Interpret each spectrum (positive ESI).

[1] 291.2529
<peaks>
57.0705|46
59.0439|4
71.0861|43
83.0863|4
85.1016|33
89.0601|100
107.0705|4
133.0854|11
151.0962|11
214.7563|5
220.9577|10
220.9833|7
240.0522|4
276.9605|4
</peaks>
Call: Tentatively 2-[2-(2-decoxyethoxy)ethoxy]ethanol, CCCCCCCCCCOCCOCCOCCO or a related isomer (C16H34O4, [M+H]+). Class: Organooxygen compounds. Observed at 339 s.
Fragment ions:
- m/z 151.0962 C6H15O4+
- m/z 107.0705 C4H11O3+
- m/z 85.1016 C6H13+
- m/z 83.0863 C6H11+
- m/z 71.0861 C5H11+
- m/z 57.0705 C4H9+
Ranked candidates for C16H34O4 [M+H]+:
- 2-[2-(2-decoxyethoxy)ethoxy]ethanol, CCCCCCCCCCOCCOCCOCCO (53%)
- 2-[2-(2-decan-2-yloxyethoxy)ethoxy]ethanol, CCCCCCCCC(C)OCCOCCOCCO (4%)
- not listed (43%)

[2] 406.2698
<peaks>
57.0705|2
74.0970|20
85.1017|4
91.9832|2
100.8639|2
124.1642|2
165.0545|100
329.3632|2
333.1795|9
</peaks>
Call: Ion formula probably C22H36N3O4+. Observed at 320 s.
Fragment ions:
- m/z 165.0545 C9H9O3+
- m/z 85.1017 C6H13+
- m/z 74.0970 C4H12N+

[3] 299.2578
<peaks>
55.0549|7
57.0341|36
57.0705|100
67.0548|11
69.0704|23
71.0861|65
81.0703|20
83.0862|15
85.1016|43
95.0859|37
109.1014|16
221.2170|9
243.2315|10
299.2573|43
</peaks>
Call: Tentatively the lipid MG 15:0 (C18H36O4, [M+H-H2O]+). Observed at 321 s.
Fragment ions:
- m/z 299.2573 precursor
- m/z 243.2315 C15H31O2+
- m/z 109.1014 C8H13+
- m/z 95.0859 C7H11+
- m/z 85.1016 C6H13+
- m/z 83.0862 C6H11+
- m/z 81.0703 C6H9+
- m/z 71.0861 C5H11+
- m/z 69.0704 C5H9+
- m/z 67.0548 C5H7+
- m/z 57.0705 C4H9+
- m/z 57.0341 C3H5O+
- m/z 55.0549 C4H7+

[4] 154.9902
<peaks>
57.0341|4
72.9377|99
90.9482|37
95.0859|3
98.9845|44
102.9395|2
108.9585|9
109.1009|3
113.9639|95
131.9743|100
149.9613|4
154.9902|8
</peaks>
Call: Likely inorganic or metal-containing ion. Observed at 336 s.

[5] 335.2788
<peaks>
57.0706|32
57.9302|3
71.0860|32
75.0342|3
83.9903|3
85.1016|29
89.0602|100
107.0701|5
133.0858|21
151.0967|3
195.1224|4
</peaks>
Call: Tentatively 2-[2-[2-(2-decoxyethoxy)ethoxy]ethoxy]ethanol, CCCCCCCCCCOCCOCCOCCOCCO or a related isomer (C18H38O5, [M+H]+). Class: Organooxygen compounds. Observed at 339 s.
Fragment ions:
- m/z 195.1224 C8H19O5+
- m/z 107.0701 C4H11O3+
- m/z 85.1016 C6H13+
- m/z 71.0860 C5H11+
- m/z 57.0706 C4H9+
Ranked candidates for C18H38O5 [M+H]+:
- 2-[2-[2-(2-decoxyethoxy)ethoxy]ethoxy]ethanol, CCCCCCCCCCOCCOCCOCCOCCO (70%)
- not listed (30%)

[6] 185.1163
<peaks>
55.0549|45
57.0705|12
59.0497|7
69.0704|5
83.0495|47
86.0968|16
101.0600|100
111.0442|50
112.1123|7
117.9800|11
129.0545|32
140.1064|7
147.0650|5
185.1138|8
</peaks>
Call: Losses from the precursor: C4H8 to 129.0545. Low-mass fragments fit 129.0545 C6H9O3+, 112.1123 C7H14N+, 111.0442 C6H7O2+, 101.0600 C5H9O2+, 83.0495 C5H7O+. Formula: undetermined. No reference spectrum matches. Observed at 347 s.

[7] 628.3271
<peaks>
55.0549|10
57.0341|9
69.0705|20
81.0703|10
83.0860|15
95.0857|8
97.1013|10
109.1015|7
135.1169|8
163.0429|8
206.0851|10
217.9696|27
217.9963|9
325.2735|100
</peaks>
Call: Low-mass fragments fit 135.1169 C10H15+, 109.1015 C8H13+, 97.1013 C7H13+, 95.0857 C7H11+, 83.0860 C6H11+, 81.0703 C6H9+. Formula: undetermined. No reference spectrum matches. Observed at 333 s.

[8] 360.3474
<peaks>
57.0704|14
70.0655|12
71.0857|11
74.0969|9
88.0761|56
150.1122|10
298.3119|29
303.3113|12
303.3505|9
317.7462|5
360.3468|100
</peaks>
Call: Ion formula probably C21H46NO3+. Observed at 327 s.
Fragment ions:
- m/z 360.3468 precursor
- m/z 150.1122 C6H16NO3+
- m/z 88.0761 C4H10NO+
- m/z 74.0969 C4H12N+
- m/z 71.0857 C5H11+
- m/z 70.0655 C4H8N+
- m/z 57.0704 C4H9+

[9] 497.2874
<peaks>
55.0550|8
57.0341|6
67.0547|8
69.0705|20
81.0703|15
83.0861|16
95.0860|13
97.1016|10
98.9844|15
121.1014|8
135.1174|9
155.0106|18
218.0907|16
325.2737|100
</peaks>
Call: Tentatively the lipid LPG 17:1 (C23H45O9P, [M+H]+). Observed at 336 s.
Fragment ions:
- m/z 325.2737 C20H37O3+
- m/z 155.0106 C3H8O5P+
- m/z 135.1174 C10H15+
- m/z 121.1014 C9H13+
- m/z 98.9844 H4O4P+
- m/z 97.1016 C7H13+
- m/z 95.0860 C7H11+
- m/z 83.0861 C6H11+
- m/z 81.0703 C6H9+
- m/z 69.0705 C5H9+
- m/z 67.0547 C5H7+
- m/z 57.0341 C3H5O+
- m/z 55.0550 C4H7+

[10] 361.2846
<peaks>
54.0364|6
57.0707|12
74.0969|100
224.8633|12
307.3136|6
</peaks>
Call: Low-mass fragments fit 74.0969 C4H12N+. Candidate ion formulas, none certain: C22H37N2O2+ 0.33. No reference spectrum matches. Observed at 324 s.

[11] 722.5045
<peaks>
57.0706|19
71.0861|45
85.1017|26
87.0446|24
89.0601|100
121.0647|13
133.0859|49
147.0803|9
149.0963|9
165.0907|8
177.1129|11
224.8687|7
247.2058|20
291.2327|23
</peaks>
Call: Tentatively CCCCCCCCCc1ccc(OCCOCCOCCOCCOCCOCCOCCOCCOCCOCCOCCO)cc1 or a related isomer (C37H68O12, [M+NH4]+). Observed at 348 s.
Fragment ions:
- m/z 291.2327 C19H31O2+
- m/z 247.2058 C17H27O+
- m/z 177.1129 C8H17O4+
- m/z 165.0907 C10H13O2+
- m/z 149.0963 C10H13O+
- m/z 147.0803 C10H11O+
- m/z 133.0859 C6H13O3+
- m/z 121.0647 C8H9O+
- m/z 89.0601 C4H9O2+
- m/z 87.0446 C4H7O2+
- m/z 85.1017 C6H13+
- m/z 71.0861 C5H11+
- m/z 57.0706 C4H9+
Ranked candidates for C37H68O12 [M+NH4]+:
- CCCCCCCCCc1ccc(OCCOCCOCCOCCOCCOCCOCCOCCOCCOCCOCCO)cc1 (37%)
- CCCCCCC(C)(C)c1ccc(OCCOCCOCCOCCOCCOCCOCCOCCOCCOCCOCCO)cc1 (11%)
- CCC(C)CCC(CC)c1ccc(OCCOCCOCCOCCOCCOCCOCCOCCOCCOCCOCCO)cc1 (6%)
- not listed (46%)

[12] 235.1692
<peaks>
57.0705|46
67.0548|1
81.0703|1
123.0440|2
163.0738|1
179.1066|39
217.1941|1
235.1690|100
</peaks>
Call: [M+H]+ of C15H22O2, probably 3,5-Ditert-butyl-4-hydroxybenzaldehyde, CC(C)(C)c1cc(C=O)cc(C(C)(C)C)c1O. Observed at 338 s.
Fragment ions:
- m/z 235.1690 precursor
- m/z 179.1066 C11H15O2+ (piece *c1cc(C=O)cc(C(C)(C)C)c1O)
- m/z 57.0705 C4H9+ (piece *C(C)(C)C)
Ranked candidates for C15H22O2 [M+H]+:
- 3,5-Ditert-butyl-4-hydroxybenzaldehyde, CC(C)(C)c1cc(C=O)cc(C(C)(C)C)c1O (88%)
- 3,5-Di-tert-butylsalicylaldehyde, CC(C)(C)c1cc(C=O)c(O)c(C(C)(C)C)c1 (6%)
- not listed (6%)

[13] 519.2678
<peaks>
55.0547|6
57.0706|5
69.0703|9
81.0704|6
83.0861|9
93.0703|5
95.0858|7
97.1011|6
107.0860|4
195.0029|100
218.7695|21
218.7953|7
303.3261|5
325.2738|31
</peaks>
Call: C23H45NaO9P+; most likely C23H45O9P as [M+Na]+. No structure assigned. This scan alone may not settle the call. Observed at 330 s.
Fragment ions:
- m/z 325.2738 C20H37O3+
- m/z 195.0029 C3H9NaO6P+
- m/z 107.0860 C8H11+
- m/z 97.1011 C7H13+
- m/z 95.0858 C7H11+
- m/z 93.0703 C7H9+
- m/z 83.0861 C6H11+
- m/z 81.0704 C6H9+
- m/z 69.0703 C5H9+
- m/z 57.0706 C4H9+
- m/z 55.0547 C4H7+

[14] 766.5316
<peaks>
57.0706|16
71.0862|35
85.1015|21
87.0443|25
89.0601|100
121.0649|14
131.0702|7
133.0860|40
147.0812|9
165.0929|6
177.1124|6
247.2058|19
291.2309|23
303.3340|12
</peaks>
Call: Tentatively CCCCCCCCCc1ccc(OCCOCCOCCOCCOCCOCCOCCOCCOCCOCCOCCOCCO)cc1 or a related isomer (C39H72O13, [M+NH4]+). Class: Phenol ethers. Observed at 347 s.
Fragment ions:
- m/z 247.2058 C17H27O+
- m/z 177.1124 C8H17O4+
- m/z 147.0812 C10H11O+
- m/z 133.0860 C6H13O3+
- m/z 131.0702 C6H11O3+
- m/z 121.0649 C8H9O+
- m/z 89.0601 C4H9O2+
- m/z 87.0443 C4H7O2+
- m/z 85.1015 C6H13+
- m/z 71.0862 C5H11+
- m/z 57.0706 C4H9+
Ranked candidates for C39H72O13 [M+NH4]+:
- CCCCCCCCCc1ccc(OCCOCCOCCOCCOCCOCCOCCOCCOCCOCCOCCOCCO)cc1 (34%)
- CCCCCCC(C)(C)c1ccc(OCCOCCOCCOCCOCCOCCOCCOCCOCCOCCOCCOCCO)cc1 (10%)
- CCC(C)CCC(CC)c1ccc(OCCOCCOCCOCCOCCOCCOCCOCCOCCOCCOCCOCCO)cc1 (6%)
- CCCCC(CCCC)c1ccc(OCCOCCOCCOCCOCCOCCOCCOCCOCCOCCOCCOCCO)cc1 (3%)
- not listed (47%)

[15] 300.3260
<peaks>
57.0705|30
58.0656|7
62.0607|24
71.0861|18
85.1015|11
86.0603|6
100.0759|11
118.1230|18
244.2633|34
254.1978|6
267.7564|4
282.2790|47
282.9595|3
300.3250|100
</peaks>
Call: C19H42NO+; most likely C19H41NO as [M+H]+. No structure assigned. Observed at 325 s.
Fragment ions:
- m/z 300.3250 precursor
- m/z 244.2633 C15H34NO+
- m/z 118.1230 C6H16NO+
- m/z 85.1015 C6H13+
- m/z 71.0861 C5H11+
- m/z 62.0607 C2H8NO+
- m/z 58.0656 C3H8N+
- m/z 57.0705 C4H9+

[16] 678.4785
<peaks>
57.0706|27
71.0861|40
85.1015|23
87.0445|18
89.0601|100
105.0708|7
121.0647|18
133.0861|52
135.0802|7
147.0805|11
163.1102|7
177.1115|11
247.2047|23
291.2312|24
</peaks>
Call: Tentatively CC(C)CCCCCCc1ccc(OCCOCCOCCOCCOCCOCCOCCOCCOCCOCCO)cc1 or a related isomer (C35H64O11, [M+NH4]+). Class: Phenol ethers. Observed at 349 s.
Fragment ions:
- m/z 291.2312 C19H31O2+
- m/z 177.1115 C8H17O4+
- m/z 147.0805 C10H11O+
- m/z 135.0802 C9H11O+
- m/z 133.0861 C6H13O3+
- m/z 121.0647 C8H9O+
- m/z 105.0708 C8H9+
- m/z 89.0601 C4H9O2+
- m/z 87.0445 C4H7O2+
- m/z 85.1015 C6H13+
- m/z 71.0861 C5H11+
- m/z 57.0706 C4H9+
Ranked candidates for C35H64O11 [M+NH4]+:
- CCCCCCCCCc1ccc(OCCOCCOCCOCCOCCOCCOCCOCCOCCOCCO)cc1 (29%)
- CCCCCCC(C)(C)c1ccc(OCCOCCOCCOCCOCCOCCOCCOCCOCCOCCO)cc1 (14%)
- CC(C)C(C)CC(C)(C)c1ccc(OCCOCCOCCOCCOCCOCCOCCOCCOCCOCCO)cc1 (6%)
- CC(C)CCCCCCc1ccc(OCCOCCOCCOCCOCCOCCOCCOCCOCCOCCO)cc1 (3%)
- not listed (48%)

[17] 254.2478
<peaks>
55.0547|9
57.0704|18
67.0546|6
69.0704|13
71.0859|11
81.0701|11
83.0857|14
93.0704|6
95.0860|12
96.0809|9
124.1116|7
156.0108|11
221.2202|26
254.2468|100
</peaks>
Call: Ion formula C16H32NO+; adduct and structure open. Observed at 341 s.
Fragment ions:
- m/z 254.2468 precursor
- m/z 124.1116 C8H14N+
- m/z 96.0809 C6H10N+
- m/z 95.0860 C7H11+
- m/z 93.0704 C7H9+
- m/z 83.0857 C6H11+
- m/z 81.0701 C6H9+
- m/z 71.0859 C5H11+
- m/z 69.0704 C5H9+
- m/z 67.0546 C5H7+
- m/z 57.0704 C4H9+
- m/z 55.0547 C4H7+

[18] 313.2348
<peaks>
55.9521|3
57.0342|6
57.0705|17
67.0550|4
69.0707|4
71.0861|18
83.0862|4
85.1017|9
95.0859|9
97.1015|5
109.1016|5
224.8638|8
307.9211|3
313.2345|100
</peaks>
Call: Tentatively 2-[2-(2-decoxyethoxy)ethoxy]ethanol, CCCCCCCCCCOCCOCCOCCO or a related isomer (C16H34O4, [M+Na]+). Another ion of the same compound would help confirm this. Observed at 337 s.
Fragment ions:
- m/z 313.2345 precursor
- m/z 109.1016 C8H13+
- m/z 97.1015 C7H13+
- m/z 95.0859 C7H11+
- m/z 85.1017 C6H13+
- m/z 83.0862 C6H11+
- m/z 71.0861 C5H11+
- m/z 69.0707 C5H9+
- m/z 67.0550 C5H7+
- m/z 57.0705 C4H9+
- m/z 57.0342 C3H5O+

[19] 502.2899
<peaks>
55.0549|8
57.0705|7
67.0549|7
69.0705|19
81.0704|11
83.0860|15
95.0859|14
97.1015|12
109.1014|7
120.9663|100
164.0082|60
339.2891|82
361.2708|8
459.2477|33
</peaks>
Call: Ion formula C23H46NNaO7P+; adduct and structure open. Observed at 334 s.
Fragment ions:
- m/z 459.2477 C21H41NaO7P+
- m/z 361.2708 C21H38NaO3+
- m/z 339.2891 C21H39O3+
- m/z 164.0082 C2H8NNaO4P+
- m/z 109.1014 C8H13+
- m/z 97.1015 C7H13+
- m/z 95.0859 C7H11+
- m/z 83.0860 C6H11+
- m/z 81.0704 C6H9+
- m/z 69.0705 C5H9+
- m/z 67.0549 C5H7+
- m/z 57.0705 C4H9+
- m/z 55.0549 C4H7+

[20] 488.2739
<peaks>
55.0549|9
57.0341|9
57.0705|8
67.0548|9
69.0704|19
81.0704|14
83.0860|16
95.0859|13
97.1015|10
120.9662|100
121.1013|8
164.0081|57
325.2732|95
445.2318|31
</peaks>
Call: Ion formula C22H44NNaO7P+; adduct and structure open. Class: Glycerophospholipids. Observed at 327 s.
Fragment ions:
- m/z 445.2318 C20H39NaO7P+
- m/z 325.2732 C20H37O3+
- m/z 164.0081 C2H8NNaO4P+
- m/z 121.1013 C9H13+
- m/z 97.1015 C7H13+
- m/z 95.0859 C7H11+
- m/z 83.0860 C6H11+
- m/z 81.0704 C6H9+
- m/z 69.0704 C5H9+
- m/z 67.0548 C5H7+
- m/z 57.0705 C4H9+
- m/z 57.0341 C3H5O+
- m/z 55.0549 C4H7+

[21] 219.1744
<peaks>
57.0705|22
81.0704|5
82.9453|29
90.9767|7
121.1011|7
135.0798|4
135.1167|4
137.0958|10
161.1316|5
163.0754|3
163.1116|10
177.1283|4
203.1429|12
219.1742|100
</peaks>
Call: Ion formula C15H23O+; adduct and structure open. Observed at 345 s.
Fragment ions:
- m/z 219.1742 precursor
- m/z 203.1429 C14H19O+
- m/z 177.1283 C12H17O+
- m/z 163.1116 C11H15O+
- m/z 161.1316 C12H17+
- m/z 137.0958 C9H13O+
- m/z 135.1167 C10H15+
- m/z 135.0798 C9H11O+
- m/z 121.1011 C9H13+
- m/z 81.0704 C6H9+
- m/z 57.0705 C4H9+
Ranked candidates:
- 3,5-Di-tert-butyl-4-hydroxybenzyl alcohol, CC(C)(C)c1cc(CO)cc(C(C)(C)C)c1O as [M+H-H2O]+ (30%)
- 3,5-Di-tert-butylbenzaldehyde, CC(C)(C)c1cc(C=O)cc(C(C)(C)C)c1 as [M+H]+ (9%)
- C=C1C=C(C(C)(C)C)C(=O)C(C(C)(C)C)=C1 as [M+H]+ (3%)
- not listed (58%)

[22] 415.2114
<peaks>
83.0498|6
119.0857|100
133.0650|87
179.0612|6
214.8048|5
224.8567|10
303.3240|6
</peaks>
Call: Ion formula probably C24H31O6+. Observed at 332 s.
Fragment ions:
- m/z 133.0650 C9H9O+
- m/z 119.0857 C9H11+
- m/z 83.0498 C5H7O+
Ranked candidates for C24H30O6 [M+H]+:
- Dimethyldibenzylidene sorbitol, Cc1ccc(C2OC3COC(c4ccc(C)c(C)c4)OC3C(C(O)CO)O2)cc1C (26%)
- CCc1ccc(C2OC3COC(c4ccc(CC)cc4)OC3C(C(O)CO)O2)cc1 (20%)
- not listed (54%)

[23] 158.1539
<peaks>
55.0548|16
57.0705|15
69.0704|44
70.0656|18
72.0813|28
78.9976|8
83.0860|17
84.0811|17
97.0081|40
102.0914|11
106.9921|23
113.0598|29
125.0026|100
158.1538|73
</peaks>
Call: C9H20NO+; most likely C9H19NO as [M+H]+. No structure assigned. Observed at 325 s.

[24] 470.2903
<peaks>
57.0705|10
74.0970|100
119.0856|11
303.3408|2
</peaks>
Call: Candidate ion formulas, none certain: C28H40NO5+ 0.62. Top candidate: [M+H]+ of C28H39NO5. Assuming C28H40NO5+: peaks explained: 119.0856 C9H11+, 74.0970 C4H12N+, 57.0705 C4H9+. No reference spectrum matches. Observed at 344 s.

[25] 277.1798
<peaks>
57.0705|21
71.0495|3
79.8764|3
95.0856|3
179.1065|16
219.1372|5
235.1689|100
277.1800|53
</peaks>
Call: Tentatively (2,6-ditert-butyl-4-formylphenyl) acetate, CC(=O)Oc1c(C(C)(C)C)cc(C=O)cc1C(C)(C)C or a related isomer (C17H24O3, [M+H]+). Observed at 345 s.
Fragment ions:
- m/z 277.1800 precursor
- m/z 235.1689 C15H23O2+
- m/z 219.1372 C14H19O2+
- m/z 179.1065 C11H15O2+
- m/z 57.0705 C4H9+
Ranked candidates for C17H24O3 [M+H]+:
- (2,6-ditert-butyl-4-formylphenyl) acetate, CC(=O)Oc1c(C(C)(C)C)cc(C=O)cc1C(C)(C)C (31%)
- (2,4-ditert-butyl-6-formylphenyl) acetate, CC(=O)Oc1c(C=O)cc(C(C)(C)C)cc1C(C)(C)C (5%)
- (3,6-ditert-butyl-2-formylphenyl) acetate, CC(=O)Oc1c(C(C)(C)C)ccc(C(C)(C)C)c1C=O (3%)
- CC(=O)OC=C1C=C(C(C)(C)C)C(=O)C(C(C)(C)C)=C1 (3%)
- not listed (58%)

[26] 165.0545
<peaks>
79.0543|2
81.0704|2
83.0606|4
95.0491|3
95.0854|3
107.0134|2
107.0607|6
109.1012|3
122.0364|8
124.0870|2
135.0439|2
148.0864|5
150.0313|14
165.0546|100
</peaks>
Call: Losses from the precursor: CH2O to 135.0439, C3H2O3 to 79.0543. Low-mass fragments fit 107.0607 C6H7N2+, 95.0491 C6H7O+, 83.0606 C4H7N2+, 81.0704 C6H9+, 79.0543 C6H7+. Formula: undetermined. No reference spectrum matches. Observed at 320 s.

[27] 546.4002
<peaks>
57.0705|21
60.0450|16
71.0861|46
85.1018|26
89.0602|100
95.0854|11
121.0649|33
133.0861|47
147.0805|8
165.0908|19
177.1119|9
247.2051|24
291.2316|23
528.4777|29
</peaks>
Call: Tentatively CCCCCCCCCc1ccc(OCCOCCOCCOCCOCCOCCOCCO)cc1 (C29H52O8, [M+NH4]+). Class: Phenol ethers. Observed at 351 s.
Fragment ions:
- m/z 291.2316 C19H31O2+
- m/z 247.2051 C17H27O+
- m/z 165.0908 C10H13O2+
- m/z 147.0805 C10H11O+
- m/z 121.0649 C8H9O+
- m/z 95.0854 C7H11+
- m/z 85.1018 C6H13+
- m/z 71.0861 C5H11+
- m/z 57.0705 C4H9+
Ranked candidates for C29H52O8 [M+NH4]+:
- CCCCCCCCCc1ccc(OCCOCCOCCOCCOCCOCCOCCO)cc1 (52%)
- CCCCCCC(C)(C)c1ccc(OCCOCCOCCOCCOCCOCCOCCO)cc1 (9%)
- CCC(C)CCC(CC)c1ccc(OCCOCCOCCOCCOCCOCCOCCO)cc1 (4%)
- not listed (35%)

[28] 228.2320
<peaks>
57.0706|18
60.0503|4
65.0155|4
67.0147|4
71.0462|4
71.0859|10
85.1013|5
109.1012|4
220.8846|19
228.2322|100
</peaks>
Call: Ion formula C14H30NO+; adduct and structure open. Observed at 319 s.
Fragment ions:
- m/z 228.2322 precursor
- m/z 109.1012 C8H13+
- m/z 85.1013 C6H13+
- m/z 71.0859 C5H11+
- m/z 57.0706 C4H9+

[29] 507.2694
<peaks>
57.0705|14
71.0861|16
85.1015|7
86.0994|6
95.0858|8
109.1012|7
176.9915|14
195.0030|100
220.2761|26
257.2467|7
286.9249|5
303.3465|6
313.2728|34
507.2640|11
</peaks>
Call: Probably LPG 16:0, C22H45O9P, as [M+Na]+. Observed at 336 s.
Fragment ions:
- m/z 507.2640 precursor
- m/z 257.2467 C16H33O2+
- m/z 195.0030 C3H9NaO6P+
- m/z 176.9915 C3H7NaO5P+
- m/z 109.1012 C8H13+
- m/z 95.0858 C7H11+
- m/z 85.1015 C6H13+
- m/z 71.0861 C5H11+
- m/z 57.0705 C4H9+

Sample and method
Source: Escherichia coli
Acquired on: Q Exactive HF
Preparation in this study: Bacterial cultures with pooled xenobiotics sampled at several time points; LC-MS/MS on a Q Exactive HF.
Method: Q Exactive HF
Time: time point 4
Treatment: control (no xenobiotics)
Data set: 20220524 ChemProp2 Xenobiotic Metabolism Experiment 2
